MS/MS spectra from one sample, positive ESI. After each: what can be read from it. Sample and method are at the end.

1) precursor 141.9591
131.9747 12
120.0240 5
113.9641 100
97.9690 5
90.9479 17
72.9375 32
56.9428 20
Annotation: Likely inorganic or metal-containing ion. RT 92 s.

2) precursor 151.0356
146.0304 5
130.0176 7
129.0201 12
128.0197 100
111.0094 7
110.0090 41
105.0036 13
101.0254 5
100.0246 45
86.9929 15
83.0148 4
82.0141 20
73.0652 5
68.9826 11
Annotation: Probably not a sample metabolite as such: magnesium adduct ion, MgC5H7N2O2+. RT 93 s.

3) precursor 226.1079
226.1079 100 precursor
210.0767 35 C10H12NO4+ loss of CH4
209.1279 7
209.1178 21
209.0923 9
207.9466 10
202.9408 6
191.1072 15
184.9703 5
181.9512 6
181.1453 23
181.0973 8
167.1073 7 C10H15O2+ loss of CHNO2
166.8006 5
166.0865 7 C9H12NO2+ loss of C2H4O2
163.9408 15
163.1121 14
161.9698 8
154.0870 5 C8H12NO2+ loss of C3H4O2
151.0759 5 C9H11O2+ loss of C2H5NO2
149.0965 21 C10H13O+ loss of CH3NO3
145.1016 9
131.0860 9 C10H11+ loss of CH5NO4
126.0554 48 C6H8NO2+ loss of C5H8O2
114.9565 8
113.9641 8
107.0858 6 C8H11+ loss of C3H5NO4
101.0600 24 C5H9O2+ loss of C6H7NO2
90.9767 9
86.0967 14 C5H12N+ loss of C6H4O4
86.0602 7 C4H8NO+ loss of C7H8O3
85.0650 29 C5H9O+ loss of C6H7NO3
82.0654 6 C5H8N+ loss of C6H8O4
55.0548 10 C4H7+ loss of C7H9NO4
Annotation: Best ion formula, uncertain: C11H16NO4+. RT 92 s.

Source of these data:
Acquired on: maXis II
Run type: standard
Study: Foodomics - Workshop Dataset
